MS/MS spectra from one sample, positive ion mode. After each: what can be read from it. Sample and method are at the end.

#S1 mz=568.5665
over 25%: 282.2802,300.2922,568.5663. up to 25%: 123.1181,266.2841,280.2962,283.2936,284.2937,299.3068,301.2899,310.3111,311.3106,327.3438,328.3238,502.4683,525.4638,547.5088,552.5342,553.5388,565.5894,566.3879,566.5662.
Ion formula probably C36H74NO3+. This scan alone may not settle the call. Retention time: 13.5 min.

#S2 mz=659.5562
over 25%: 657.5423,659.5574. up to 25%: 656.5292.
Likely inorganic or metal-containing ion. This scan alone may not settle the call. Retention time: 13.5 min.

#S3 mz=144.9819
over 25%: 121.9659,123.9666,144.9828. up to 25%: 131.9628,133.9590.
Likely inorganic or metal-containing ion. Retention time: 13.5 min.

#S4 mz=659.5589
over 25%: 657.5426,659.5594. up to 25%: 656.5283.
Ion formula probably C42H75O5+. This scan alone may not settle the call. Retention time: 13.6 min.

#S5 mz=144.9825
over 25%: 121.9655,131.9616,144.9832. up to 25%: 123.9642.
Likely inorganic or metal-containing ion. Retention time: 13.6 min.

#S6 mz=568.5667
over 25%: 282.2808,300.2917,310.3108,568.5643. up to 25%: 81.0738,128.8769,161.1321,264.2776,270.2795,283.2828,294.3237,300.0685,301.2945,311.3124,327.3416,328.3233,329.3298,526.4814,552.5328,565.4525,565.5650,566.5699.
Ion formula probably C36H74NO3+. This scan alone may not settle the call. Retention time: 13.6 min.

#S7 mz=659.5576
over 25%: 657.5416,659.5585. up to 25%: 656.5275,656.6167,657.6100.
Likely inorganic or metal-containing ion. Retention time: 13.6 min.

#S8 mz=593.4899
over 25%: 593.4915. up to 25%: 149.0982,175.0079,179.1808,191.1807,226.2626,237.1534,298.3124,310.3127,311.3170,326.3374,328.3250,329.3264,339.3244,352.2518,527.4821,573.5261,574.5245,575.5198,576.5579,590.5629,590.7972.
No confident formula. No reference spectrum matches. Retention time: 13.6 min.

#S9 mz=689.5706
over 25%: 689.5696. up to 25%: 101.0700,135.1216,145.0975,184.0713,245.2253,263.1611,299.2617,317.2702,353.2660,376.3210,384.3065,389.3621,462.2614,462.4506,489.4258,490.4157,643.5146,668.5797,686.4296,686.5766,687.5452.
Low-mass fragments fit 101.0700 C4H9N2O+. No confident formula. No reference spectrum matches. Retention time: 13.6 min.

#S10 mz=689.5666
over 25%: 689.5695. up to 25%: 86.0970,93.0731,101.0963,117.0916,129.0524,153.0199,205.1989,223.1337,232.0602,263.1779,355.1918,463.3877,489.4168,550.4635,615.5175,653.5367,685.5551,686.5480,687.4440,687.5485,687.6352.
Low-mass fragments fit 86.0970 C5H12N+. No confident formula. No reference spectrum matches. Retention time: 13.6 min.

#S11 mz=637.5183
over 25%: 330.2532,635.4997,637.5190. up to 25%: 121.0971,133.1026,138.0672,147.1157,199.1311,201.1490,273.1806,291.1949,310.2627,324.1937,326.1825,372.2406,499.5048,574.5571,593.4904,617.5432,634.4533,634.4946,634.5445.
Ion formula probably C40H70NaO4+. This ion alone may not settle the call. Retention time: 13.6 min.

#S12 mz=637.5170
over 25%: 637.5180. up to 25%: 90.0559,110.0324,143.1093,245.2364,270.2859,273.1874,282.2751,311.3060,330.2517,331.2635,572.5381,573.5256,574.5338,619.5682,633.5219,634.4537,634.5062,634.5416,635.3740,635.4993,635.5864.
Ion formula probably C40H70NaO4+. This ion alone may not settle the call. Retention time: 13.6 min.

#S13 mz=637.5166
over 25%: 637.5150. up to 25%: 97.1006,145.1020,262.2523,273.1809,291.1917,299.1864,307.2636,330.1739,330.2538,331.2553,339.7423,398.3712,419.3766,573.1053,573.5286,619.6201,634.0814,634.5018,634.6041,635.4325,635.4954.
Ion formula probably C40H70NaO4+. This ion alone may not settle the call. Retention time: 13.7 min.

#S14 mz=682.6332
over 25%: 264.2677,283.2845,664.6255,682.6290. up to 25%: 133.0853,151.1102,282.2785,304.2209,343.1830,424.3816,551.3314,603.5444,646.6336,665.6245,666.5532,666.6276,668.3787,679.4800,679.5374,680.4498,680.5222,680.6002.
Ion formula probably C42H84NO5+. Likely class: Sphingolipids. Retention time: 13.7 min.

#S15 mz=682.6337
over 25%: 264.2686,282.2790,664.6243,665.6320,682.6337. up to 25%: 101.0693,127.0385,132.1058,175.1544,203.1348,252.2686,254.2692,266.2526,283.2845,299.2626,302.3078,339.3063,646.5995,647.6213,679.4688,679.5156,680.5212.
Mass differences fit H2O to 664.6243. Tentatively the lipid Cer 42:1;O4 (C42H83NO5, [M+H]+). Retention time: 13.7 min.

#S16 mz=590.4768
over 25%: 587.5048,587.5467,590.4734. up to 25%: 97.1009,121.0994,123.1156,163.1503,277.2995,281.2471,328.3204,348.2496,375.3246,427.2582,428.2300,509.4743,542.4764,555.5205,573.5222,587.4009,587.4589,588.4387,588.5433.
Ion formula probably C34H65NNaO5+. This scan alone may not settle the call. Some main peaks are unassigned, so the spectrum may be mixed. Retention time: 13.7 min.

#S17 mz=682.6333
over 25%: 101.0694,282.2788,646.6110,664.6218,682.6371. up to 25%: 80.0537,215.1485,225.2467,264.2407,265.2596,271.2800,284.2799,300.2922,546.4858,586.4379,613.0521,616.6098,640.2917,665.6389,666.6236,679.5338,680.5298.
Mass differences fit H2O to 664.6218, 2 H2O to 646.6110. C42H84NO5+; most likely C42H83NO5 as [M+H]+. No structure assigned. Retention time: 13.8 min.

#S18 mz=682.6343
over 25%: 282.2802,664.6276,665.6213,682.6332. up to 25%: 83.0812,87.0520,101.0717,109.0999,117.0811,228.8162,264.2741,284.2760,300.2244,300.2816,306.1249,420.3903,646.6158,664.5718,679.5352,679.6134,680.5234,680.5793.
Probably Cer 42:1;O4, C42H83NO5, as [M+H]+. Retention time: 13.8 min.

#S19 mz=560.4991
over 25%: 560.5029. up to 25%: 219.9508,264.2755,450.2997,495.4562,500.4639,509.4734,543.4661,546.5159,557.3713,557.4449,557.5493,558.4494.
Ion formula probably C34H67NNaO3+. This ion alone may not settle the call. Retention time: 13.9 min.

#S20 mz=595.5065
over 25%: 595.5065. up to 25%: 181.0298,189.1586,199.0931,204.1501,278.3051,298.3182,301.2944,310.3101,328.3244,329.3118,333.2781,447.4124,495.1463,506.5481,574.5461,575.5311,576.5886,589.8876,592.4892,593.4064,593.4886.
No confident formula. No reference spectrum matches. Retention time: 13.9 min.

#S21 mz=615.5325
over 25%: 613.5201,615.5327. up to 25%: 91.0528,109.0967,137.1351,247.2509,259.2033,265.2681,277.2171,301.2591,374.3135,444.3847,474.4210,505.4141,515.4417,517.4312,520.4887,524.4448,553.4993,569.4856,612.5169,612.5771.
Mass differences fit C2H6O to 569.4856. Ion formula probably C40H71O4+. This scan alone may not settle the call. Retention time: 13.9 min.

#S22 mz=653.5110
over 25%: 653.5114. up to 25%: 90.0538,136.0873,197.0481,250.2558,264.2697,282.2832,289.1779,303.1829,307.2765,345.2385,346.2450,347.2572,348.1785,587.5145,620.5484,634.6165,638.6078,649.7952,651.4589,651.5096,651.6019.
Ion formula probably C40H70NaO5+. This ion alone may not settle the call. Retention time: 13.9 min.

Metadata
Source: Mus musculus
Acquired on: maXis
Preparation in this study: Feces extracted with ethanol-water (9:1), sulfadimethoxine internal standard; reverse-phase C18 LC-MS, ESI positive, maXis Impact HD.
Health: obese no IgA
Strain: C57Bl/6
Genotype: Iga knockout
Method: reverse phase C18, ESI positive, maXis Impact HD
Material: feces
Time: 11 months
Treatment: high-fat diet
Extract: ethanol-water (9:1)
Antibiotics: none
Data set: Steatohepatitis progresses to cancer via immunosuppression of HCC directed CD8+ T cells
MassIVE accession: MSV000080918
